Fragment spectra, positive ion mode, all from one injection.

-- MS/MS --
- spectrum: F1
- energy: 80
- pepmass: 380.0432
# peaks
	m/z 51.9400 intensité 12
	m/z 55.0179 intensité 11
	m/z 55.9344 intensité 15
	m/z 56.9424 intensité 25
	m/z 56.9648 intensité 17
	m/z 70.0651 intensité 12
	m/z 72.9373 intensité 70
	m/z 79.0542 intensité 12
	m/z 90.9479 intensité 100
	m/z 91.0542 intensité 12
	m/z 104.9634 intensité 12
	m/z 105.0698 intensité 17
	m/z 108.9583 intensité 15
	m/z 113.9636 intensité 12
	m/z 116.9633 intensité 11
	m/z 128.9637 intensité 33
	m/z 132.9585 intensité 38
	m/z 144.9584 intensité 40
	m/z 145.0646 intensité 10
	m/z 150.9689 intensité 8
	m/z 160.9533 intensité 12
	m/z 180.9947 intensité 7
Likely inorganic or metal-containing ion. (p = 0.80).

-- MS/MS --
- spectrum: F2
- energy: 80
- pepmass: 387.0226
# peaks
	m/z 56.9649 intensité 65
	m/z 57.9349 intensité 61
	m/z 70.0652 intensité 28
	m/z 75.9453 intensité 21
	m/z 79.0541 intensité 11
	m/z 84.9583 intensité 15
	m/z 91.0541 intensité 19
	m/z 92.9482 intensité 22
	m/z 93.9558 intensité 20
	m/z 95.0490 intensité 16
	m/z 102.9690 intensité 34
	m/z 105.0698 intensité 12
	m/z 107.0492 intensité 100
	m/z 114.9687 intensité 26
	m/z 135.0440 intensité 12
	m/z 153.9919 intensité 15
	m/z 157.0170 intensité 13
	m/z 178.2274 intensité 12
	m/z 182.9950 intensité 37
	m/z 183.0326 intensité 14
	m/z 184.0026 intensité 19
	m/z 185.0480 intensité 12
Fragments with one fitting formula: 107.0492 C7H7O+, 105.0698 C8H9+, 95.0490 C6H7O+, 91.0541 C7H7+, 79.0541 C6H7+, 70.0652 C4H8N+. Often a marker: 91.0541 (benzyl or tropylium), 70.0652 (proline immonium); isomers are possible.

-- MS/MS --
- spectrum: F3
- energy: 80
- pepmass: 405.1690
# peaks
	m/z 56.0496 intensité 18 [C3H6N+]
	m/z 56.9648 intensité 14
	m/z 57.0336 intensité 20 [C3H5O+]
	m/z 57.0699 intensité 7 [C4H9+]
	m/z 61.0107 intensité 5 [C2H5S+]
	m/z 67.0543 intensité 14 [C5H7+]
	m/z 79.0544 intensité 6 [C6H7+]
	m/z 81.0337 intensité 7 [C5H5O+]
	m/z 85.0285 intensité 100 [C4H5O2+]
	m/z 85.0649 intensité 8 [C5H9O+]
	m/z 91.0541 intensité 5 [C7H7+]
	m/z 95.0493 intensité 13 [C6H7O+]
	m/z 98.0600 intensité 30 [C5H8NO+]
	m/z 99.0442 intensité 11 [C5H7O2+]
	m/z 113.0598 intensité 11 [C6H9O2+]
	m/z 116.9706 intensité 5
	m/z 124.0758 intensité 5 [C7H10NO+]
	m/z 130.0652 intensité 16 [C9H8N+]
	m/z 140.9847 intensité 6 [C2H5O5S+]
	m/z 142.0864 intensité 10 [C7H12NO2+]
	m/z 144.9809 intensité 11 [CH5O6S+]
	m/z 162.9908 intensité 6
Best ion formula, uncertain: C17H29N2O7S+. This ion alone may not settle the call. (p = 0.75).

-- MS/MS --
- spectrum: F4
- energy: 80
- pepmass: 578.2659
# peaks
	m/z 56.9648 intensité 22
	m/z 59.0491 intensité 23 [C3H7O+]
	m/z 70.0652 intensité 7
	m/z 73.0284 intensité 9 [C3H5O2+]
	m/z 85.0284 intensité 16 [C4H5O2+]
	m/z 87.0442 intensité 65 [C4H7O2+]
	m/z 89.0599 intensité 61 [C4H9O2+]
	m/z 91.0543 intensité 6 [C7H7+]
	m/z 95.0129 intensité 26 [C5H3O2+]
	m/z 103.0392 intensité 100 [C4H7O3+]
	m/z 130.0650 intensité 16
	m/z 131.0488 intensité 6 [C9H7O+]
	m/z 136.0051 intensité 6
	m/z 164.1207 intensité 6
	m/z 169.1017 intensité 7 [C13H13+]
	m/z 213.0800 intensité 6
	m/z 282.0237 intensité 6
	m/z 327.1816 intensité 7
	m/z 400.7884 intensité 6
	m/z 434.7281 intensité 6
	m/z 478.8250 intensité 6
	m/z 535.1802 intensité 6
C22H44NO16+; most likely C22H40O16 as [M+NH4]+. No structure assigned. Likely class: Organooxygen compounds. A better scan would help confirm this. (p = 0.92).
Chance of each structure for C22H40O16 [M+NH4]+: 13% O=C(COCCOCCOCCOCCOCCOCCOCCO)OC1OC(C(=O)O)C(O)C(O)C1O (in silico) | 87% other

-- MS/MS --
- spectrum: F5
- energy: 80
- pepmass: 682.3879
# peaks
	m/z 55.0542 intensité 7 [C4H7+]
	m/z 56.9648 intensité 8
	m/z 60.0445 intensité 6 [C2H6NO+]
	m/z 70.0653 intensité 100 [C4H8N+]
	m/z 71.0604 intensité 5 [C3H7N2+]
	m/z 72.0809 intensité 46 [C4H10N+]
	m/z 77.0834 intensité 3
	m/z 97.0283 intensité 7 [C5H5O2+]
	m/z 107.1080 intensité 5
	m/z 112.0394 intensité 23 [C5H6NO2+]
	m/z 116.0706 intensité 5 [C5H10NO2+]
	m/z 130.0650 intensité 7 [C9H8N+]
	m/z 144.9579 intensité 7
	m/z 166.0862 intensité 12 [C9H12NO2+]
	m/z 212.0007 intensité 5
	m/z 244.1292 intensité 5 [C10H18N3O4+]
	m/z 276.8092 intensité 5
	m/z 383.9979 intensité 5
	m/z 435.2840 intensité 5 [C20H35N8O3+]
	m/z 460.2096 intensité 5 [C23H30N3O7+]
	m/z 524.7421 intensité 3
C30H52N9O9+; most likely C30H51N9O9 as [M+H]+. No structure assigned. A better scan would help confirm this. (p = 0.82).

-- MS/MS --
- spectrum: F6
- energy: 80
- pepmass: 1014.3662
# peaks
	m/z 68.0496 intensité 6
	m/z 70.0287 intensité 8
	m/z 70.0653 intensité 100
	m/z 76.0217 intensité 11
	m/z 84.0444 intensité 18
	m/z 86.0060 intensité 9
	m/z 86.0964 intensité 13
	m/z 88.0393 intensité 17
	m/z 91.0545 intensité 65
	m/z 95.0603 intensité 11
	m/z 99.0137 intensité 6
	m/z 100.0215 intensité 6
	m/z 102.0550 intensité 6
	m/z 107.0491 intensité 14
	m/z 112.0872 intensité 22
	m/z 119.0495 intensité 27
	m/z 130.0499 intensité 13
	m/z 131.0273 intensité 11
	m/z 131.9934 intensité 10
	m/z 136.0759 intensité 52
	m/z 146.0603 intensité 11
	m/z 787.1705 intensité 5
Fragments with one fitting formula: 136.0759 C8H10NO+, 130.0499 C5H8NO3+, 112.0872 C5H10N3+, 107.0491 C7H7O+, 102.0550 C4H8NO2+, 95.0603 C5H7N2+, 91.0545 C7H7+, 88.0393 C3H6NO2+, 86.0964 C5H12N+, 84.0444 C4H6NO+, 70.0653 C4H8N+, 70.0287 C3H4NO+, 68.0496 C4H6N+. Often a marker: 136.0759 (tyrosine immonium), 91.0545 (benzyl or tropylium), 84.0444 (glutamate or glutamine fragment); isomers are possible.

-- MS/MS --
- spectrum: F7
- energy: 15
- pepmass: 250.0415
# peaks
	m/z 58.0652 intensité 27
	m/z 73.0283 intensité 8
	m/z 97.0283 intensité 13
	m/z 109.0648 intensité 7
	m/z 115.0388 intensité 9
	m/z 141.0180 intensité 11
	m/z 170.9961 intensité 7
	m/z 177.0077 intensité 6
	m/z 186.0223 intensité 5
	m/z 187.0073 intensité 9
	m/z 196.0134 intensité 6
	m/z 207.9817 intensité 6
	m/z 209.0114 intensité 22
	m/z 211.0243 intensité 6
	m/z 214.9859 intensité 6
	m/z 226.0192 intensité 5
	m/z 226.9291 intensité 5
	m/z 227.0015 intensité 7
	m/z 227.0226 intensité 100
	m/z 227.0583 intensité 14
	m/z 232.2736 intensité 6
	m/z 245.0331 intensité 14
Fragments with one fitting formula: 115.0388 C5H7O3+, 97.0283 C5H5O2+, 73.0283 C3H5O2+.

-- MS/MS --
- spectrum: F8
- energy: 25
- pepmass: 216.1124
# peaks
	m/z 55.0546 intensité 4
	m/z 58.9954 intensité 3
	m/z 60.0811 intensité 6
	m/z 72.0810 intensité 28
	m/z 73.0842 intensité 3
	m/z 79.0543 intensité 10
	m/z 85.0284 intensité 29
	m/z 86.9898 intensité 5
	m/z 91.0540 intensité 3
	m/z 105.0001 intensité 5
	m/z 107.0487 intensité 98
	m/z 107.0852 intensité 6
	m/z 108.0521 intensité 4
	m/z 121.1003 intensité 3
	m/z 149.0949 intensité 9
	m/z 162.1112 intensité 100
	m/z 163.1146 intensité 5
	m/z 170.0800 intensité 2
Fragments with one fitting formula: 79.0543 C6H7+, 72.0810 C4H10N+, 60.0811 C3H10N+.

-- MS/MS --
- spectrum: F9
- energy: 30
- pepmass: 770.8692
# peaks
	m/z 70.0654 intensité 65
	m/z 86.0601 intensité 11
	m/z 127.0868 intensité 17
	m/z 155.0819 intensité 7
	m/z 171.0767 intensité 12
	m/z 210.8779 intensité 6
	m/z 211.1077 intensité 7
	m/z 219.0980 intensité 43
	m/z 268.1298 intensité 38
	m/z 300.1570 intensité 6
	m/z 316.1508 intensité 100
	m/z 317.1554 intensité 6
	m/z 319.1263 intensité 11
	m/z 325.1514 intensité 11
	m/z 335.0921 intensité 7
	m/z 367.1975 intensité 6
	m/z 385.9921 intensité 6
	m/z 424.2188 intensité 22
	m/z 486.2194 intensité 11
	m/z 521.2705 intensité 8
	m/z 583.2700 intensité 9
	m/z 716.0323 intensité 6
Fragments with one fitting formula: 171.0767 C7H11N2O3+, 155.0819 C7H11N2O2+, 127.0868 C6H11N2O+, 86.0601 C4H8NO+, 70.0654 C4H8N+. Often a marker: 70.0654 (proline immonium); isomers are possible.

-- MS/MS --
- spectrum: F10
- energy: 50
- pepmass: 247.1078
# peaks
	m/z 56.9421 intensité 4
	m/z 56.9648 intensité 13
	m/z 57.0699 intensité 4 [C4H9+]
	m/z 57.9348 intensité 4
	m/z 58.9664 intensité 4
	m/z 79.0544 intensité 4
	m/z 81.0698 intensité 4 [C6H9+]
	m/z 84.0446 intensité 37 [C4H6NO+]
	m/z 84.9596 intensité 9
	m/z 91.0544 intensité 100 [C7H7+]
	m/z 93.0699 intensité 6 [C7H9+]
	m/z 95.0490 intensité 7 [C6H7O+]
	m/z 102.9703 intensité 4
	m/z 107.0491 intensité 8 [C7H7O+]
	m/z 116.9664 intensité 4
	m/z 116.9854 intensité 4
	m/z 127.0745 intensité 4
	m/z 130.0649 intensité 8 [C9H8N+]
	m/z 131.0851 intensité 4
	m/z 145.0649 intensité 4
	m/z 152.9845 intensité 4
	m/z 153.9921 intensité 5
C13H15N2O3+; most likely C13H14N2O3 as [M+H]+. No structure assigned. (p = 0.90).
Chance of each structure for C13H14N2O3 [M+H]+: 24% Antineoplaston A10, O=C1CCC(NC(=O)Cc2ccccc2)C(=O)N1 | 76% other

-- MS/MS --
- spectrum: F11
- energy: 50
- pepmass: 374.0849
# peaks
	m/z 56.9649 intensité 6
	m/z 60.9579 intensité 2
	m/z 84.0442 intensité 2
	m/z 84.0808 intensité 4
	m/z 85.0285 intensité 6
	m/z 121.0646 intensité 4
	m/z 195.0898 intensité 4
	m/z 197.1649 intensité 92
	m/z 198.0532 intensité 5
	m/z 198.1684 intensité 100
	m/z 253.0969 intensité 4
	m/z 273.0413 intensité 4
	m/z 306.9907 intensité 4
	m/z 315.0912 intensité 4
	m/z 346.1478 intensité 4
Composition C16H17NNaO8+; not identified further. A better scan would help confirm this. Some main peaks are unassigned, so the spectrum may be mixed.

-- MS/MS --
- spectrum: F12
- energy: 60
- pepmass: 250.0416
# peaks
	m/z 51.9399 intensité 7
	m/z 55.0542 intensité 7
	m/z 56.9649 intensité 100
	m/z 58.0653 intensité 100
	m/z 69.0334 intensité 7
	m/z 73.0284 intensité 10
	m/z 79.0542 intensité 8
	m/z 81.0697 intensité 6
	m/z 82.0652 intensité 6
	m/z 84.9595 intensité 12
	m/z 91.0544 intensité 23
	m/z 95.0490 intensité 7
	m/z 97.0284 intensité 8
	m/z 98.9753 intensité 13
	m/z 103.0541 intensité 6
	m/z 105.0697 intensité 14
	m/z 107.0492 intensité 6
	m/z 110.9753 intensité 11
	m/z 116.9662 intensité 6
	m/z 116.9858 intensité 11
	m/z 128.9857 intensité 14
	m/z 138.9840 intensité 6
Fragments with one fitting formula: 97.0284 C5H5O2+, 73.0284 C3H5O2+, 69.0334 C4H5O+.

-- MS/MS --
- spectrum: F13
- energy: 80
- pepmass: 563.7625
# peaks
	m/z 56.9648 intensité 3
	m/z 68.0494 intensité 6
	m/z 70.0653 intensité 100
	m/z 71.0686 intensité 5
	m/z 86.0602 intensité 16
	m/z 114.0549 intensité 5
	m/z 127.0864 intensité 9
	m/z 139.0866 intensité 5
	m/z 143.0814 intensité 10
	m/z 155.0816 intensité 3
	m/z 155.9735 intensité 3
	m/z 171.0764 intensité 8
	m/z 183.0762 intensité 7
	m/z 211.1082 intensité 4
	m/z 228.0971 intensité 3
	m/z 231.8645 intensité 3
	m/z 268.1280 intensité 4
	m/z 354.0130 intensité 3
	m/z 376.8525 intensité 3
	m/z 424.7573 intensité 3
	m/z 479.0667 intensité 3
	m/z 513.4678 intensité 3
Fragments with one fitting formula: 171.0764 C7H11N2O3+, 143.0814 C6H11N2O2+, 139.0866 C7H11N2O+, 127.0864 C6H11N2O+, 114.0549 C5H8NO2+, 86.0602 C4H8NO+, 70.0653 C4H8N+, 68.0494 C4H6N+. Often a marker: 70.0653 (proline immonium); isomers are possible.

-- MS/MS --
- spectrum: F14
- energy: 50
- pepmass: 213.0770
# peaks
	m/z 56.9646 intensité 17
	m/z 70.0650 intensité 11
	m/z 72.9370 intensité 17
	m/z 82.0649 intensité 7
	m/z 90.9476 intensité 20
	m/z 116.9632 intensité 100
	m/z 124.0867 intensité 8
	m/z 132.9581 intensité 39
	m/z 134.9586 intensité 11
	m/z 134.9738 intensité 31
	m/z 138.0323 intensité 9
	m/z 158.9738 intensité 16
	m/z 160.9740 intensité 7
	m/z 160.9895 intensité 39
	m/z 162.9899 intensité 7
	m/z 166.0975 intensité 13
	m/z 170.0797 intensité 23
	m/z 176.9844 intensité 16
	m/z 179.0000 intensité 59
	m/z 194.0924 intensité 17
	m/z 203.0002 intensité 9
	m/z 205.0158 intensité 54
Fragments with one fitting formula: 82.0649 C5H8N+, 70.0650 C4H8N+.

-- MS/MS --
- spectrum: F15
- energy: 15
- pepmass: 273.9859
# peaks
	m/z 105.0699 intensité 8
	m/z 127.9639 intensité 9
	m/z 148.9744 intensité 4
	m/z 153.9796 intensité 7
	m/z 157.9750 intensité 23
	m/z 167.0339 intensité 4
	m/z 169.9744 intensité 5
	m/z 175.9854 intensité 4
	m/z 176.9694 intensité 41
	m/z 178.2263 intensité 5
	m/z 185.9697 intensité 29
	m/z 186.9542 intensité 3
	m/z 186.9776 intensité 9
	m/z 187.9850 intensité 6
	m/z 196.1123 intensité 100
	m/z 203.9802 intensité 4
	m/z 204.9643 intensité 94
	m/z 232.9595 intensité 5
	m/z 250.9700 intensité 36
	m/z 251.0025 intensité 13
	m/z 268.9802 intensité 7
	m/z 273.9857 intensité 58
Likely inorganic or metal-containing ion. (p = 0.80).

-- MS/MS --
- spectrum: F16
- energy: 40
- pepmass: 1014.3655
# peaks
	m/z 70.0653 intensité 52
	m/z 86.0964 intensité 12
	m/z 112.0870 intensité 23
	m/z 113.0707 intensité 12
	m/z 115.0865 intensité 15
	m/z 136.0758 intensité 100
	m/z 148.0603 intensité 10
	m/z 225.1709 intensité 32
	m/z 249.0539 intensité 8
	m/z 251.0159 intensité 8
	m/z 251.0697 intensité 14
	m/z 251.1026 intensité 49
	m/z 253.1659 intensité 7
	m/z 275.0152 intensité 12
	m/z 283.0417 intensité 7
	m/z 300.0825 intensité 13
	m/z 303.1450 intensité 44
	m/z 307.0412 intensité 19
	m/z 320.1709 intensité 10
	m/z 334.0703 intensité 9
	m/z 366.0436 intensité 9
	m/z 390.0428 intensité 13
Fragments with one fitting formula: 136.0758 C8H10NO+, 115.0865 C5H11N2O+, 113.0707 C5H9N2O+, 112.0870 C5H10N3+, 86.0964 C5H12N+, 70.0653 C4H8N+. Often a marker: 136.0758 (tyrosine immonium), 70.0653 (proline immonium); isomers are possible.

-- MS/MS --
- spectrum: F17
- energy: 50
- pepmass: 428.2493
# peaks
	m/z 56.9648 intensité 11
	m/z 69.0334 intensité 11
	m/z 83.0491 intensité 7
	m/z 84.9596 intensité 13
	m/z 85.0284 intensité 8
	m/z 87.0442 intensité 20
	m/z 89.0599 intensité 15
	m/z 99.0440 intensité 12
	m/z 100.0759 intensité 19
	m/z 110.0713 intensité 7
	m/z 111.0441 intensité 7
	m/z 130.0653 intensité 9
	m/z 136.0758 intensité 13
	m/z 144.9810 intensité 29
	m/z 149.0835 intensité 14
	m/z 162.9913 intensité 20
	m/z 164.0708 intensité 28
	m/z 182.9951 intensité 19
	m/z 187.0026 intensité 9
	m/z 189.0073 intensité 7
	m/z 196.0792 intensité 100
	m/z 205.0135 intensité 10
Fragments with one fitting formula: 136.0758 C8H10NO+, 130.0653 C9H8N+, 111.0441 C6H7O2+, 110.0713 C5H8N3+, 100.0759 C5H10NO+, 99.0440 C5H7O2+, 89.0599 C4H9O2+, 87.0442 C4H7O2+, 85.0284 C4H5O2+, 83.0491 C5H7O+, 69.0334 C4H5O+. Often a marker: 89.0599 (polyethylene glycol unit); isomers are possible.

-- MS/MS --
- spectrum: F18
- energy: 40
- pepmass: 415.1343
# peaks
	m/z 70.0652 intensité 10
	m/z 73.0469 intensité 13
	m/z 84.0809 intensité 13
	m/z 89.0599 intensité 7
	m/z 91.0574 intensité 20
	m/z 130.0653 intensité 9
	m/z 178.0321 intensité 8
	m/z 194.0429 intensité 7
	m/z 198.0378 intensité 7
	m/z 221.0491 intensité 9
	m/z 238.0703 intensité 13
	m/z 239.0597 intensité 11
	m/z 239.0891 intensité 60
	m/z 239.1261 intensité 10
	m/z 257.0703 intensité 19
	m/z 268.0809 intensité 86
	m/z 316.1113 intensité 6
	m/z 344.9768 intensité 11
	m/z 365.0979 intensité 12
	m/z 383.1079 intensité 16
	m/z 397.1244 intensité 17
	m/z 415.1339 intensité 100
Mass differences fit H2O to 397.1244, CH4O to 383.1079. Fragments with one fitting formula: 130.0653 C9H8N+, 89.0599 C4H9O2+, 84.0809 C5H10N+, 70.0652 C4H8N+.

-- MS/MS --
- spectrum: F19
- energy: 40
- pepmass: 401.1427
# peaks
	m/z 64.9289 intensité 3
	m/z 70.0653 intensité 7
	m/z 73.8834 intensité 5
	m/z 85.0284 intensité 7 [C4H5O2+]
	m/z 86.0963 intensité 8
	m/z 101.8581 intensité 3
	m/z 104.9878 intensité 4
	m/z 132.1205 intensité 5
	m/z 140.9848 intensité 6
	m/z 158.9798 intensité 6
	m/z 178.0943 intensité 7
	m/z 211.8907 intensité 6
	m/z 225.0830 intensité 4
	m/z 225.1100 intensité 100 [C10H18NaO4+]
	m/z 232.9281 intensité 8
	m/z 243.0902 intensité 12
	m/z 248.2469 intensité 4
	m/z 258.9614 intensité 6
	m/z 323.7872 intensité 7
	m/z 335.8031 intensité 6
Best ion formula, uncertain: C16H26NaO10+. A better scan would help confirm this. (p = 0.72).

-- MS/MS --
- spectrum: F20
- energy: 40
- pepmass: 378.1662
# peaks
	m/z 70.0653 intensité 100 [C4H8N+]
	m/z 86.0966 intensité 7 [C5H12N+]
	m/z 114.0662 intensité 4
	m/z 116.0705 intensité 7 [C5H10NO2+]
	m/z 120.0808 intensité 4
	m/z 126.9704 intensité 9
	m/z 127.0866 intensité 14 [C6H11N2O+]
	m/z 128.9858 intensité 4
	m/z 130.0650 intensité 5 [C9H8N+]
	m/z 136.0757 intensité 12 [C8H10NO+]
	m/z 139.0865 intensité 4
	m/z 144.9809 intensité 21
	m/z 162.9914 intensité 19
	m/z 165.0549 intensité 3
	m/z 171.0763 intensité 10 [C7H11N2O3+]
	m/z 185.0921 intensité 29 [C8H13N2O3+]
	m/z 197.0921 intensité 8 [C9H13N2O3+]
	m/z 238.0386 intensité 12
	m/z 243.0875 intensité 11 [C11H15O6+]
	m/z 256.0491 intensité 4
	m/z 257.1648 intensité 4 [C16H21N2O+]
	m/z 263.1391 intensité 7 [C14H19N2O3+]
Best ion formula, uncertain: C18H24N3O6+. (p = 0.58).
Chance of each structure for C18H23N3O6 [M+H]+: 15% Asp-Pro-Phe, NC(CC(=O)O)C(=O)N1CCCC1C(=O)NC(Cc1ccccc1)C(=O)O | 6% Pro-Asp-Phe, O=C(O)CC(NC(=O)C1CCCN1)C(=O)NC(Cc1ccccc1)C(=O)O | 79% other

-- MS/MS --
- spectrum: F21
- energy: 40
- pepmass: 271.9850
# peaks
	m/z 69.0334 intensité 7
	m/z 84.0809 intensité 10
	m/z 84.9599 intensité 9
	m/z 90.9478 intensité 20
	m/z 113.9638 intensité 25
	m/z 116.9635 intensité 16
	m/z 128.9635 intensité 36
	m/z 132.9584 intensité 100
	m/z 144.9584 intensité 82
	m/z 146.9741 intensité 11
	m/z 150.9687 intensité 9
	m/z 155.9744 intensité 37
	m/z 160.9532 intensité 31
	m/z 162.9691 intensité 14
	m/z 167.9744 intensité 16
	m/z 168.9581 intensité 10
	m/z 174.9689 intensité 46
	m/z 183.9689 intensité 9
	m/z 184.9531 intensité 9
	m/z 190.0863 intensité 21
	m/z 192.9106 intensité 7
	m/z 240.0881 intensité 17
Likely iron adduct ion: FeC8H10NO6+. (p = 0.88).

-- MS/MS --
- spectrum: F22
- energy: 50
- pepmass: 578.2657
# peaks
	m/z 59.0491 intensité 7 [C3H7O+]
	m/z 85.0282 intensité 5 [C4H5O2+]
	m/z 87.0442 intensité 43 [C4H7O2+]
	m/z 89.0598 intensité 61 [C4H9O2+]
	m/z 103.0392 intensité 100 [C4H7O3+]
	m/z 103.0754 intensité 7 [C5H11O2+]
	m/z 131.0703 intensité 5 [C6H11O3+]
	m/z 133.0858 intensité 18 [C6H13O3+]
	m/z 135.0442 intensité 7 [C8H7O2+]
	m/z 141.0179 intensité 5 [C6H5O4+]
	m/z 147.8708 intensité 3
	m/z 178.2284 intensité 10
	m/z 186.1591 intensité 3
	m/z 203.9699 intensité 4
	m/z 352.9888 intensité 4
	m/z 357.8586 intensité 4
	m/z 381.3088 intensité 4
	m/z 437.4752 intensité 5
	m/z 464.4023 intensité 4
	m/z 496.0854 intensité 4
	m/z 496.1312 intensité 4
	m/z 497.4619 intensité 5
C22H44NO16+; most likely C22H40O16 as [M+NH4]+. No structure assigned. Likely class: Organooxygen compounds. A better scan would help confirm this. (p = 0.92).
Chance of each structure for C22H40O16 [M+NH4]+: 13% O=C(COCCOCCOCCOCCOCCOCCOCCO)OC1OC(C(=O)O)C(O)C(O)C1O (in silico) | 87% other

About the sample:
Source given for the study: Homo sapiens
Study: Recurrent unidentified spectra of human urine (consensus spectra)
